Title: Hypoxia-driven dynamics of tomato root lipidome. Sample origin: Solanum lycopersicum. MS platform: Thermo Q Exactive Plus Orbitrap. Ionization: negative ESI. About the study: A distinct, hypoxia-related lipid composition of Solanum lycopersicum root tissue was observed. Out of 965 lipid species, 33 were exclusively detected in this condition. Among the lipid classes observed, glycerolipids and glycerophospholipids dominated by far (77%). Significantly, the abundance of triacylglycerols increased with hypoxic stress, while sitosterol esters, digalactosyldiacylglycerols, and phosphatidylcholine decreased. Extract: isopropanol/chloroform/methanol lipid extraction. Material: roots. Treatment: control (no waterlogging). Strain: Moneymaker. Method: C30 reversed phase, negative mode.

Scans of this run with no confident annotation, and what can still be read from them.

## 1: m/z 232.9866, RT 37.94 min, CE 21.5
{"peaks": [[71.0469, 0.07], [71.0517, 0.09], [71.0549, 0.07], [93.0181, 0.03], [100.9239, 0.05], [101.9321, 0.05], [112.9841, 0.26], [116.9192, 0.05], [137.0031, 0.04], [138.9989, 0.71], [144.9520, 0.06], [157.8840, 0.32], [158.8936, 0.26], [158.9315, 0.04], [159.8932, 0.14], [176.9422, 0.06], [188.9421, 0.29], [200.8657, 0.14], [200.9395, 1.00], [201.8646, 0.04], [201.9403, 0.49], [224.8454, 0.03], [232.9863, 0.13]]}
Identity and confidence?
Likely inorganic or metal-containing ion. Estimated probability 0.80. The spectrum may be mixed.

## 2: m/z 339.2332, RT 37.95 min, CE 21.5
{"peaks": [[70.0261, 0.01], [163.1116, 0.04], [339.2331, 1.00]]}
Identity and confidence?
The ion is C23H31O2-. This scan alone may not settle the call.

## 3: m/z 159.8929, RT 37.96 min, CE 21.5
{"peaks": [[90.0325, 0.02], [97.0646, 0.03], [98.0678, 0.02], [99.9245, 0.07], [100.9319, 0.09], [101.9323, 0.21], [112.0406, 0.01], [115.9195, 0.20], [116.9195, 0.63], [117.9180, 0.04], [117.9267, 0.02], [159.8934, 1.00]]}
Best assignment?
Likely inorganic or metal-containing ion. Estimated probability 0.80. The spectrum may be mixed.

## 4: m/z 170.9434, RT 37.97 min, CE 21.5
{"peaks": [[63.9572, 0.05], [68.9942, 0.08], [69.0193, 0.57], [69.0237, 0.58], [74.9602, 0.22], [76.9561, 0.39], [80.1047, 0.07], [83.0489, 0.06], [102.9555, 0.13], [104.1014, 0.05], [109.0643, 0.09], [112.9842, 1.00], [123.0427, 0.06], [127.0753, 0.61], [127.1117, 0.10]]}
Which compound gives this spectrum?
Likely inorganic or metal-containing ion. Estimated probability 0.80. The spectrum may be mixed.

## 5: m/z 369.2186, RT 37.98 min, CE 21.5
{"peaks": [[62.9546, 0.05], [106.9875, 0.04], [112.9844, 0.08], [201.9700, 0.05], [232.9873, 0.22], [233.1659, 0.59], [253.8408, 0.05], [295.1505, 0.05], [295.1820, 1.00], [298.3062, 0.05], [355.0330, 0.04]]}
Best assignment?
Candidate ion formulas, none certain: C22H29N2O3- (score 0.77, explains 44%). The first would be C22H30N2O3 as [M-H]-. If C22H29N2O3-: fragment formulas: 295.1820 C19H23N2O-, 233.1659 C14H21N2O-.

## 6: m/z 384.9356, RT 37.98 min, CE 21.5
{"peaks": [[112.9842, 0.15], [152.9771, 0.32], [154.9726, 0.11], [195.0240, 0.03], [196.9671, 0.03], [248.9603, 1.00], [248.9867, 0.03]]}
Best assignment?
Likely inorganic or metal-containing ion. Estimated probability 0.80.

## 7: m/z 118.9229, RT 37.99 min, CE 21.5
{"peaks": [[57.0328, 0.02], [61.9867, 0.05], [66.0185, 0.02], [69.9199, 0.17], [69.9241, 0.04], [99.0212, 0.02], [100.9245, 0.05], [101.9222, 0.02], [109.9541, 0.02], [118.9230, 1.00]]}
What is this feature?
Likely inorganic or metal-containing ion. This scan alone may not settle the call. Estimated probability 0.78. The spectrum may be mixed.

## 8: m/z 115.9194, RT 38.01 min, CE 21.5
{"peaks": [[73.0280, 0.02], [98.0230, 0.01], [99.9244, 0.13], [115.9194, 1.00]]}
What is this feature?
Likely inorganic or metal-containing ion. Estimated probability 0.80.

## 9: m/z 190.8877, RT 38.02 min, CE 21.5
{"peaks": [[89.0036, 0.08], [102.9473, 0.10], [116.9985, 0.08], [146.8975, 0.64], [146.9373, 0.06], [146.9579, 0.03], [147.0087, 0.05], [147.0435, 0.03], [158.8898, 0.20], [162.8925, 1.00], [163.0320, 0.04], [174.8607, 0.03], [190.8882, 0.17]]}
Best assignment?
Likely inorganic or metal-containing ion. Estimated probability 0.80.

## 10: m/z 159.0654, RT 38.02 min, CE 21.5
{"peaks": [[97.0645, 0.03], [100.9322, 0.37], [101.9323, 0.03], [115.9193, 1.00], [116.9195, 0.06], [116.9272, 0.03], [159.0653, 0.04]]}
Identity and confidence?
Likely inorganic or metal-containing ion. Estimated probability 0.80. The spectrum may be mixed.

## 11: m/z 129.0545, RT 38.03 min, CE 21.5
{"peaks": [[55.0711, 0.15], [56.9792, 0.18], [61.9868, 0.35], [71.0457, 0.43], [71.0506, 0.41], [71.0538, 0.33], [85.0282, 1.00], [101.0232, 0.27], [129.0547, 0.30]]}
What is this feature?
No confident match or formula. The spectrum may be mixed.

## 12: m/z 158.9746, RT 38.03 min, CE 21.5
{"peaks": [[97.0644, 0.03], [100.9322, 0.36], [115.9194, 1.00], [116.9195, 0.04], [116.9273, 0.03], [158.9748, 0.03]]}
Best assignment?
Likely inorganic or metal-containing ion. Estimated probability 0.80.

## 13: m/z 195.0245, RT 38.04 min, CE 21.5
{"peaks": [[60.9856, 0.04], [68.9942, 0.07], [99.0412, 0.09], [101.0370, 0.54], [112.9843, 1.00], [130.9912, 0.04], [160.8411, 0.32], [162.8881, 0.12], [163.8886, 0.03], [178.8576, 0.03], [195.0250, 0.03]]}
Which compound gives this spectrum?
Likely inorganic or metal-containing ion. Estimated probability 0.80.

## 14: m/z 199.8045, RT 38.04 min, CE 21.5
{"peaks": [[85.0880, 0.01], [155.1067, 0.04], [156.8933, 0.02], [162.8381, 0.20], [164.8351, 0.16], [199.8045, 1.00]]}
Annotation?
Likely inorganic or metal-containing ion. This scan alone may not settle the call. Estimated probability 0.78.

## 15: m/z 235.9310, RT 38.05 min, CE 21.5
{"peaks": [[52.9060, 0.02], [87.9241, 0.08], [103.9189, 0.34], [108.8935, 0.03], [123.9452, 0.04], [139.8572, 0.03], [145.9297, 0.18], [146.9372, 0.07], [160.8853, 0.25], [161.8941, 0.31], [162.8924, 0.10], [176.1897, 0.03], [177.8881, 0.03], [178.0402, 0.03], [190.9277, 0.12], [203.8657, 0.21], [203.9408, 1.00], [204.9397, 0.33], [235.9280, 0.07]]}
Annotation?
Likely inorganic or metal-containing ion. Estimated probability 0.80. The spectrum may be mixed.

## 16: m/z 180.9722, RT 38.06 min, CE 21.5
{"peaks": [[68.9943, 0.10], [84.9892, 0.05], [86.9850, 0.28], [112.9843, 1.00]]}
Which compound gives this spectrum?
Likely inorganic or metal-containing ion. Estimated probability 0.80.
